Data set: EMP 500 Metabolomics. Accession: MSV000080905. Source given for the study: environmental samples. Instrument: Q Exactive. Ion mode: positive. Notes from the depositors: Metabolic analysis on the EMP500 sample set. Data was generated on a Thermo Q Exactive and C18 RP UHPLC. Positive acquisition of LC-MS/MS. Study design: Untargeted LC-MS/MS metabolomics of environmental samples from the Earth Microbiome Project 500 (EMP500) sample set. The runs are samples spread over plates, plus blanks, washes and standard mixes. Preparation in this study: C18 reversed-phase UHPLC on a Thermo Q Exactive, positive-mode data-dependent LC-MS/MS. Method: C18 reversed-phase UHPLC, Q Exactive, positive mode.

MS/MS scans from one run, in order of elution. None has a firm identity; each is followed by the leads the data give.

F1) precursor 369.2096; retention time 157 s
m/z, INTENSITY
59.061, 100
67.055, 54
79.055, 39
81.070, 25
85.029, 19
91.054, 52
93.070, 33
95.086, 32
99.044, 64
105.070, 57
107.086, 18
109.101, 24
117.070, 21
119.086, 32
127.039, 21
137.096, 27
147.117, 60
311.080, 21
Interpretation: Low-mass fragments fit 147.117 C11H15+, 137.096 C9H13O+, 127.039 C6H7O3+, 119.086 C9H11+, 117.070 C9H9+, 109.101 C8H13+, 107.086 C8H11+, 105.070 C8H9+, 99.044 C5H7O2+, 95.086 C7H11+, 93.070 C7H9+, 91.054 C7H7+, 85.029 C4H5O2+, 81.070 C6H9+, 79.055 C6H7+, 67.055 C5H7+, 59.061 C2H7N2+. Often a marker: 91.054 (benzyl or tropylium); isomers are possible.

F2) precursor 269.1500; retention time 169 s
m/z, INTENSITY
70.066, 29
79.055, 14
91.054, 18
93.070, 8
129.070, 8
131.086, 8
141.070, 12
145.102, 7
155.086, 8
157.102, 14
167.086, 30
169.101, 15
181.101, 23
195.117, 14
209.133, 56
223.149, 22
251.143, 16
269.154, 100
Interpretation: Low-mass fragments fit 157.102 C12H13+, 145.102 C11H13+, 131.086 C10H11+, 129.070 C10H9+, 93.070 C7H9+, 91.054 C7H7+, 79.055 C6H7+, 70.066 C4H8N+. Often a marker: 91.054 (benzyl or tropylium), 70.066 (proline immonium); isomers are possible.

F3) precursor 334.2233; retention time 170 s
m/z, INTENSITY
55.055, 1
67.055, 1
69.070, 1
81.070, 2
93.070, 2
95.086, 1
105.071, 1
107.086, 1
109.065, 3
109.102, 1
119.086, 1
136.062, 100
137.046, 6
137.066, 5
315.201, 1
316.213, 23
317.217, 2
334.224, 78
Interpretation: Tentative composition C16H32NO6+. This scan alone may not settle the call.

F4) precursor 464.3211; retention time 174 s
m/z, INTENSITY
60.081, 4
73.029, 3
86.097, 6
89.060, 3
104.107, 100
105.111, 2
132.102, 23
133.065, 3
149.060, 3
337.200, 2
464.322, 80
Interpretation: Tentative formulas, best first: C23H46NO8+ (score 0.82, explains 91%); C27H46NO3S+ (score 0.16, explains 91%). Low-mass fragments fit 132.102 C6H14NO2+, 104.107 C5H14NO+, 86.097 C5H12N+. Often a marker: 104.107 (choline); isomers are possible.

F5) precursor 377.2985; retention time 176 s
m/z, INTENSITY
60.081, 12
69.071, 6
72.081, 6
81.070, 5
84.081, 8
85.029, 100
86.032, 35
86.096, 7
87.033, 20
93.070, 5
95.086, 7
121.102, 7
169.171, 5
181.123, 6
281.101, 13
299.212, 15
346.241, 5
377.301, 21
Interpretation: Low-mass fragments fit 169.171 C10H21N2+, 121.102 C9H13+, 95.086 C7H11+, 93.070 C7H9+, 86.096 C5H12N+, 85.029 C4H5O2+, 84.081 C5H10N+, 81.070 C6H9+, 72.081 C4H10N+, 69.071 C5H9+, 60.081 C3H10N+. Often a marker: 85.029 (the acylcarnitine marker); isomers are possible.

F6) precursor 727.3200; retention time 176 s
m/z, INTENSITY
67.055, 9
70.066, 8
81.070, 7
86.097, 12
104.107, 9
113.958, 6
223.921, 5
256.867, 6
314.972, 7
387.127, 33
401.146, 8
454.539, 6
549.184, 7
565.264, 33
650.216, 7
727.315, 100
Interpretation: Low-mass fragments fit 104.107 C5H14NO+, 86.097 C5H12N+, 81.070 C6H9+, 70.066 C4H8N+, 67.055 C5H7+. Often a marker: 104.107 (choline), 86.097 (leucine or isoleucine immonium), 70.066 (proline immonium); isomers are possible.

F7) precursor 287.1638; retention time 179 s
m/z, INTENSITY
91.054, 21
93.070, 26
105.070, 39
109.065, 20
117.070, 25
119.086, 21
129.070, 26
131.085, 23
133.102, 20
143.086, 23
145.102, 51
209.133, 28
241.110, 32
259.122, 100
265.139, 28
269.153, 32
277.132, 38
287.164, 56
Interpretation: Ion formula C18H23O3+; adduct and structure open. (p = 0.99).
Peak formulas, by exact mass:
- 91.054: C7H7+
- 93.070: C7H9+
- 105.070: C8H9+
- 109.065: C7H9O+
- 117.070: C9H9+
- 119.086: C9H11+
- 129.070: C10H9+
- 131.085: C10H11+
- 133.102: C10H13+
- 143.086: C11H11+
- 145.102: C11H13+
- 209.133: C16H17+ (loss of C2H6O3)
- 269.153: C18H21O2+ (loss of H2O)
- 287.164: C18H23O3+ precursor

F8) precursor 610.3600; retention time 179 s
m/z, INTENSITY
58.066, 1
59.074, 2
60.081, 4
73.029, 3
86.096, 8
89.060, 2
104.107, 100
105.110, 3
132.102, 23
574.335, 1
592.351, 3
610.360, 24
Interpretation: Tentative formulas, best first: C32H52NO10+ (score 0.65, explains 90%). If C32H52NO10+: assigned ions: 132.102 C6H14NO2+, 104.107 C5H14NO+, 86.096 C5H12N+.

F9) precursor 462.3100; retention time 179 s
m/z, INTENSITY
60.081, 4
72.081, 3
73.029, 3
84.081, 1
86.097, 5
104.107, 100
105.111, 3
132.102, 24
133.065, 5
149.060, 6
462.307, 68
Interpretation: Tentative formulas, best first: C29H40N3O2+ (score 0.13, explains 95%). Low-mass fragments fit 132.102 C6H14NO2+, 104.107 C5H14NO+, 86.097 C5H12N+. Often a marker: 104.107 (choline); isomers are possible.

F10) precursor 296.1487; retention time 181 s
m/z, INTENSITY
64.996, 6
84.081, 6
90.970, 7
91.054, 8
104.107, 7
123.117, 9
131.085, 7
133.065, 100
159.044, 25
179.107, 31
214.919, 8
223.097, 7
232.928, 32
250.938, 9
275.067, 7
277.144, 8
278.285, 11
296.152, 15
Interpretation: Tentative composition C15H22NO5+. (p = 0.70).
Peak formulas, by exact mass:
- 84.081: C5H10N+
- 91.054: C7H7+
- 104.107: C5H14NO+
- 123.117: C9H15+
- 131.085: C10H11+
- 133.065: C9H9O+
- 159.044: C10H7O2+
- 179.107: C11H15O2+
- 223.097: C12H15O4+ (loss of C3H7NO)
- 296.152: C15H22NO5+ precursor

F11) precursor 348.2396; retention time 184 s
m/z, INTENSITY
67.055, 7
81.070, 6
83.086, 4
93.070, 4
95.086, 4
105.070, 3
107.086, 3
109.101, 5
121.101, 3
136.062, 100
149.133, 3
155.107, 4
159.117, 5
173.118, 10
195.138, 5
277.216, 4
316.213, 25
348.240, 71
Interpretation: Tentative composition C17H34NO6+. This ion alone may not settle the call. Some main peaks are unassigned, so the spectrum may be mixed.

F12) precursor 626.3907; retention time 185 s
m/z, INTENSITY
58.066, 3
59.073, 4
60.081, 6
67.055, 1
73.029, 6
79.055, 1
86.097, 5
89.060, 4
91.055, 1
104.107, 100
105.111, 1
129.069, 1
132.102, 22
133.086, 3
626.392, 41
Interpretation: Tentative composition C33H56NO10+. The call may need more than this one scan. (p = 0.56).
Peak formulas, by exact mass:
- 73.029: C3H5O2+
- 626.392: C33H56NO10+ precursor

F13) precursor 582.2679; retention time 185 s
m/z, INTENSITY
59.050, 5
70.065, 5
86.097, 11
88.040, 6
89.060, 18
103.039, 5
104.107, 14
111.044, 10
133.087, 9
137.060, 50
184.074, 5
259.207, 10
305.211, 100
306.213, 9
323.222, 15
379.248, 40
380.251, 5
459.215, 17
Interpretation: Tentative formulas, best first: C32H40NO9+ (score 0.12, explains 96%). Low-mass fragments fit 133.087 C6H13O3+, 111.044 C6H7O2+, 104.107 C5H14NO+, 103.039 C4H7O3+, 89.060 C4H9O2+, 88.040 C3H6NO2+, 86.097 C5H12N+, 70.065 C4H8N+, 59.050 C3H7O+. Often a marker: 89.060 (polyethylene glycol unit); isomers are possible.

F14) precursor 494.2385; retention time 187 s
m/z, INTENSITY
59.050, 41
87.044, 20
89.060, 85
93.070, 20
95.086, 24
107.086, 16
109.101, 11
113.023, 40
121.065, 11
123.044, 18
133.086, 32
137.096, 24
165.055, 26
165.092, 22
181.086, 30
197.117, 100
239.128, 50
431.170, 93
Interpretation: Tentative formulas, best first: C25H36NO9+ (score 0.79, explains 100%). If C25H36NO9+: fragment formulas: 431.170 C23H27O8+, 239.128 C13H19O4+, 197.117 C11H17O3+, 181.086 C10H13O3+, 165.092 C10H13O2+, 165.055 C9H9O3+, 137.096 C9H13O+, 133.086 C6H13O3+, 123.044 C7H7O2+, 121.065 C8H9O+, 113.023 C5H5O3+, 109.101 C8H13+, 107.086 C8H11+, 95.086 C7H11+, 93.070 C7H9+, 89.060 C4H9O2+, 87.044 C4H7O2+, 59.050 C3H7O+.

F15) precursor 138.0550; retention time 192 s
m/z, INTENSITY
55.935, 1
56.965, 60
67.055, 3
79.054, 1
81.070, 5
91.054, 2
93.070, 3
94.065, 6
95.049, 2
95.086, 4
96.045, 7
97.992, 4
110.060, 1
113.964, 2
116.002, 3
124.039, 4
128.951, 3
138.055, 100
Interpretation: Ion formula C7H8NO2+; adduct and structure open.

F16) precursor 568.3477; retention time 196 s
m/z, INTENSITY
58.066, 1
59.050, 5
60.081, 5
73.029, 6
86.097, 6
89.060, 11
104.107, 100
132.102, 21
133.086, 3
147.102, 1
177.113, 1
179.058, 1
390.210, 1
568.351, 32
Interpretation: Tentative composition C27H54NO9S+. This ion alone may not settle the call. (p = 0.55).
Peak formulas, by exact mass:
- 59.050: C3H7O+
- 60.081: C3H10N+
- 73.029: C3H5O2+
- 86.097: C5H12N+
- 89.060: C4H9O2+
- 104.107: C5H14NO+
- 132.102: C6H14NO2+
- 568.351: C27H54NO9S+ precursor

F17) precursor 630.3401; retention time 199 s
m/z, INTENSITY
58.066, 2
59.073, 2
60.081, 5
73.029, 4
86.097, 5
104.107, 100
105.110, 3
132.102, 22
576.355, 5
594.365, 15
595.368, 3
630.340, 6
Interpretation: Neutral losses: HCl to 594.365. Low-mass fragments fit 132.102 C6H14NO2+, 104.107 C5H14NO+. Often a marker: 104.107 (choline); isomers are possible.

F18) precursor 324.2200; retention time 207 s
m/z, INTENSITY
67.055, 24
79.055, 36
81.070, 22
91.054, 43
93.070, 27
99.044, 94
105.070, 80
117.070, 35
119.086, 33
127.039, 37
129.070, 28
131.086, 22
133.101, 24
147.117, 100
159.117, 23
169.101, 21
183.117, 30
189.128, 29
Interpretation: Tentative formulas, best first: C15H34NO4S+ (score 0.15, explains 87%). Low-mass fragments fit 159.117 C12H15+, 147.117 C11H15+, 133.101 C10H13+, 131.086 C10H11+, 119.086 C9H11+, 117.070 C9H9+, 105.070 C8H9+, 99.044 C5H7O2+, 93.070 C7H9+, 91.054 C7H7+, 81.070 C6H9+, 79.055 C6H7+, 67.055 C5H7+. Often a marker: 91.054 (benzyl or tropylium); isomers are possible.

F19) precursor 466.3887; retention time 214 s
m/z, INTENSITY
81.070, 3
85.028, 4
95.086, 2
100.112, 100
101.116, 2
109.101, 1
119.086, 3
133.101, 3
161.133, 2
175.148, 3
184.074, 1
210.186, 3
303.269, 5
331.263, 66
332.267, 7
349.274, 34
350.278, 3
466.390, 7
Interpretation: Tentative formulas, best first: C28H52NO4+ (score 0.50, explains 71%). If C28H52NO4+: fragments: 349.274 C22H37O3+, 303.269 C21H35O+, 100.112 C6H14N+.

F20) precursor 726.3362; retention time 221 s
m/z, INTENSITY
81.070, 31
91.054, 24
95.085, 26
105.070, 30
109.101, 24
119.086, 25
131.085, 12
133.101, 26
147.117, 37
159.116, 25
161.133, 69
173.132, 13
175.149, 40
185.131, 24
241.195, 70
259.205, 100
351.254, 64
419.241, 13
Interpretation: Low-mass fragments fit 173.132 C13H17+, 161.133 C12H17+, 159.116 C12H15+, 147.117 C11H15+, 133.101 C10H13+, 131.085 C10H11+, 119.086 C9H11+, 109.101 C8H13+, 105.070 C8H9+, 95.085 C7H11+, 91.054 C7H7+, 81.070 C6H9+. Often a marker: 91.054 (benzyl or tropylium); isomers are possible.

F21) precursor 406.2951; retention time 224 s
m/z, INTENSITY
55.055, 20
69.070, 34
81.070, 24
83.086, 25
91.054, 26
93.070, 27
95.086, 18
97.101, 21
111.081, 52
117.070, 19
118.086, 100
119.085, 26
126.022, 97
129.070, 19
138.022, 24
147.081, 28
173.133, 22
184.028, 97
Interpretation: Tentative composition C24H40NO4+. (p = 0.86).
Peak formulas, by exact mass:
- 55.055: C4H7+
- 69.070: C5H9+
- 81.070: C6H9+
- 83.086: C6H11+
- 91.054: C7H7+
- 93.070: C7H9+
- 95.086: C7H11+
- 97.101: C7H13+
- 111.081: C7H11O+
- 117.070: C9H9+
- 118.086: C5H12NO2+
- 119.085: C9H11+
- 129.070: C10H9+
- 147.081: C10H11O+
- 173.133: C13H17+

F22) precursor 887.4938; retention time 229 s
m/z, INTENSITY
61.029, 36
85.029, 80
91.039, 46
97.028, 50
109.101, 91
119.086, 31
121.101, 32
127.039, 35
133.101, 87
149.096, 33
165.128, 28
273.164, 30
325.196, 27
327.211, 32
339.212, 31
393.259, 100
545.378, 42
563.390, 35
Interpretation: Neutral losses: C12H20O10 to 563.390. Low-mass fragments fit 149.096 C10H13O+, 133.101 C10H13+, 121.101 C9H13+, 119.086 C9H11+, 109.101 C8H13+, 91.039 C3H7O3+, 85.029 C4H5O2+, 61.029 C2H5O2+.

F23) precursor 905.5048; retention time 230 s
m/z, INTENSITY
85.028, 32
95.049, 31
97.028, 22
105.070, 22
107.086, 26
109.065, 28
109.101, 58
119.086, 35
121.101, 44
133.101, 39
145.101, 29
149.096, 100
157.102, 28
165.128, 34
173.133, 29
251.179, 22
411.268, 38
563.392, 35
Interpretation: Low-mass fragments fit 173.133 C13H17+, 157.102 C12H13+, 145.101 C11H13+, 133.101 C10H13+, 121.101 C9H13+, 119.086 C9H11+, 109.101 C8H13+, 109.065 C7H9O+, 107.086 C8H11+, 105.070 C8H9+, 95.049 C6H7O+, 85.028 C4H5O2+.

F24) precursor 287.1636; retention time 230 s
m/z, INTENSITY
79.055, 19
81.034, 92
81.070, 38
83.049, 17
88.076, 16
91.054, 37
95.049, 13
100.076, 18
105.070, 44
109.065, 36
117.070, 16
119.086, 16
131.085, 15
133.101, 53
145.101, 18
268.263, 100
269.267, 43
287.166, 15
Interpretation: Ion formula C18H23O3+; adduct and structure open. (p = 0.96).
Candidates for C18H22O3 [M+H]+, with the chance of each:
- CC12CC(c3ccoc3)OC(=O)C1CCC1CCCC=C12: 20%
- C=C=CCC=C1C(=O)OCC2C(=C)CCC3OC3CCC12: 4%
- CC=CC=CC#CC=CC=CCCCCC(=O)OC(C)=O (in silico): 3%
- none of these: 73%
Peak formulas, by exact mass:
- 79.055: C6H7+
- 81.034: C5H5O+
- 81.070: C6H9+
- 83.049: C5H7O+
- 91.054: C7H7+
- 95.049: C6H7O+
- 105.070: C8H9+
- 109.065: C7H9O+
- 117.070: C9H9+
- 119.086: C9H11+
- 131.085: C10H11+
- 133.101: C10H13+
- 145.101: C11H13+
- 287.166: C18H23O3+ precursor

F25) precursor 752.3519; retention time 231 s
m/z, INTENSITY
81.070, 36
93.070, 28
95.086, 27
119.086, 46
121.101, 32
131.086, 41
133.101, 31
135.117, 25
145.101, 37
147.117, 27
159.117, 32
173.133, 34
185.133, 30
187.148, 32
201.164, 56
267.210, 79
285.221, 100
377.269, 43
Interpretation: Tentative formulas, best first: C30H58NO20+ (score 0.11, explains 100%). Low-mass fragments fit 173.133 C13H17+, 159.117 C12H15+, 147.117 C11H15+, 145.101 C11H13+, 135.117 C10H15+, 133.101 C10H13+, 131.086 C10H11+, 121.101 C9H13+, 119.086 C9H11+, 95.086 C7H11+, 93.070 C7H9+, 81.070 C6H9+.
